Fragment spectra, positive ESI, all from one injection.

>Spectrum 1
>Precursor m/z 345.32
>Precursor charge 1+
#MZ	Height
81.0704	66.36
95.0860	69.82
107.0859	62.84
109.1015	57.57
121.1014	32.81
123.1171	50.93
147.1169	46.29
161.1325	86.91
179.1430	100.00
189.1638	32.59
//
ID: Small ions: 123.1171 C9H15+, 109.1015 C8H13+, 107.0859 C8H11+, 95.0860 C7H11+, 81.0704 C6H9+. No confident formula. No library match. RT 6.0 min.

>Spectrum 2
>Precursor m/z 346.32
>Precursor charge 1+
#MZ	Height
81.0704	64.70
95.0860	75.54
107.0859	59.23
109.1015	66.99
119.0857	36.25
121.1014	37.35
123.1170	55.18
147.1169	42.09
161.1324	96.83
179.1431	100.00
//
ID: Small ions: 161.1324 C12H17+, 147.1169 C11H15+, 123.1170 C9H15+, 119.0857 C9H11+, 109.1015 C8H13+, 107.0859 C8H11+, 95.0860 C7H11+, 81.0704 C6H9+. No confident formula. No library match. RT 6.0 min.

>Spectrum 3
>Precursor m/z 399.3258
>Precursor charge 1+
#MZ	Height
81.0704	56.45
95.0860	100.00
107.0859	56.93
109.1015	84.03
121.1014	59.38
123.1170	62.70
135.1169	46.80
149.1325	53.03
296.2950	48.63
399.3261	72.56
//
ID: Small ions: 149.1325 C11H17+, 135.1169 C10H15+, 123.1170 C9H15+, 109.1015 C8H13+, 107.0859 C8H11+, 95.0860 C7H11+, 81.0704 C6H9+. No confident formula. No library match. RT 6.0 min.

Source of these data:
Source: Euphorbiaceae
Acquired on: Q-Exactive Plus
Preparation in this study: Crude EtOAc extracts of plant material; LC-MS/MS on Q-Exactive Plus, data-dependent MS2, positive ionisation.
Method: Q-Exactive Plus, ddMS2, positive mode
Extract: ethyl acetate
Material: plant crude extract
Setting: New Caledonia
Study: New Caledonian Euphorbiaceae part2
Accession: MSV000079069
